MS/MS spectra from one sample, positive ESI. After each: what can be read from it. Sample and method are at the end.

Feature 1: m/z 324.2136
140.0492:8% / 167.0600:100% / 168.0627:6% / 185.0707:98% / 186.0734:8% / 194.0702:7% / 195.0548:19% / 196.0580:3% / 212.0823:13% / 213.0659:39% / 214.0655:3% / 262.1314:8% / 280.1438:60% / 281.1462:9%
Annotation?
Tentative composition C16H31NNaO4+. Another ion of the same compound would help confirm this. Some main peaks are unassigned, so the spectrum may be mixed. Elutes at 360 s.

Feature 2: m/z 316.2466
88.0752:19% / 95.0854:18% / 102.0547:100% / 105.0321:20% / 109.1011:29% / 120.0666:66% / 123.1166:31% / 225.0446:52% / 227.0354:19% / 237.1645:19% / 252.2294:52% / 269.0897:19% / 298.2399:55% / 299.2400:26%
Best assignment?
The ion is C17H34NO4+. Elutes at 373 s.

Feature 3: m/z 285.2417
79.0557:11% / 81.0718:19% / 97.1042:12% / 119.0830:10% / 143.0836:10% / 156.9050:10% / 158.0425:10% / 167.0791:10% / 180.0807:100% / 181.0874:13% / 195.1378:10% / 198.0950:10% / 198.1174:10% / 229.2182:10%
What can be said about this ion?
Fragments with one fitting formula: 81.0718 C6H9+, 79.0557 C6H7+. Formula: undetermined. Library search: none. Elutes at 429 s.

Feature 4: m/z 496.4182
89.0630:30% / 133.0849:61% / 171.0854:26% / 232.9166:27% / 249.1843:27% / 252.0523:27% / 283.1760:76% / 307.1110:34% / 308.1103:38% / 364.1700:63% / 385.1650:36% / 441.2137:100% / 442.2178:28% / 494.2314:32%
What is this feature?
Tentative composition C26H58NO7+. Some main peaks are unassigned, so the spectrum may be mixed. Elutes at 486 s.

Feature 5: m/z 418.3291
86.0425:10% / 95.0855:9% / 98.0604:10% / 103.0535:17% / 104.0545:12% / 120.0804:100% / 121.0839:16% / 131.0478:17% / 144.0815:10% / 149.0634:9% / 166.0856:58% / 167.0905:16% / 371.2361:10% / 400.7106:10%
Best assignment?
Ion C26H44NO3+, likely [M+H]+ of C26H43NO3; structure open. Elutes at 524 s.
Peaks: 166.0856 = C9H12NO2+ | 144.0815 = C10H10N+ | 131.0478 = C9H7O+ | 120.0804 = C8H10N+ | 103.0535 = C8H7+ | 98.0604 = C5H8NO+ | 95.0855 = C7H11+
Possible structures for C26H43NO3 [M+H]+ (probability): Phe-C17:0, CCCCCCCCCCCCCCCCC(=O)NC(Cc1ccccc1)C(=O)O (in silico): 0.08 | something else: 0.92

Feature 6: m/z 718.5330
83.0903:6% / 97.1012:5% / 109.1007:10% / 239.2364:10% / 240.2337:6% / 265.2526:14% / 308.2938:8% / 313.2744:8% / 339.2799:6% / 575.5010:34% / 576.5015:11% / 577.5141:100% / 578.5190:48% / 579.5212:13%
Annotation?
Tentative composition C39H77NO8P+. Class: Glycerophospholipids. A better scan would help confirm this. Elutes at 557 s.
Peaks: 313.2744 = C19H37O3+ | 308.2938 = C20H38NO+ | 265.2526 = C18H33O+ | 240.2337 = C15H30NO+ | 239.2364 = C16H31O+ | 109.1007 = C8H13+ | 97.1012 = C7H13+

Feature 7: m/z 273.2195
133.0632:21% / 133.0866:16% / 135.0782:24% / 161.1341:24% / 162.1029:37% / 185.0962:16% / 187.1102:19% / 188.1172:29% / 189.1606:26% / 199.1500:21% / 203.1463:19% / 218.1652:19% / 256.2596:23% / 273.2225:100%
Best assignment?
Tentative composition C19H29O+. A better scan would help confirm this. Some main peaks are unassigned, so the spectrum may be mixed. Elutes at 586 s.

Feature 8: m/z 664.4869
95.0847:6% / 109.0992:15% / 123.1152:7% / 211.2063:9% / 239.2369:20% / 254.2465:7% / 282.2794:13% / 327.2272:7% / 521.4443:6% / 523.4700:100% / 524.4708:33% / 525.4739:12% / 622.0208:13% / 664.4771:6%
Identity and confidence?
Ion C35H71NO8P+, likely [M+H]+ of C35H70NO8P; structure open. Elutes at 595 s.
Peaks: 523.4700 = C33H63O4+ | 282.2794 = C18H36NO+ | 254.2465 = C16H32NO+ | 239.2369 = C16H31O+ | 211.2063 = C14H27O+ | 123.1152 = C9H15+ | 95.0847 = C7H11+

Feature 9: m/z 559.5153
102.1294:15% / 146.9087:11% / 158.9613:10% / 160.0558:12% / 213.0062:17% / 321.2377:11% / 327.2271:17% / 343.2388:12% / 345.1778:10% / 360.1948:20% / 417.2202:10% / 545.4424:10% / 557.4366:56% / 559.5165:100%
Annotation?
Fragments with one fitting formula: 102.1294 C6H16N+. Formula: undetermined. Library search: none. Elutes at 778 s.

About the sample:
Source given for the study: environmental samples
MS platform: maXis
Preparation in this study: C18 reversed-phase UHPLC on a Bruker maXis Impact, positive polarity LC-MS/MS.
Run details: material: bacterial isolate; setting: cave
Dataset: Cave Bacteria Metabolic Profiling
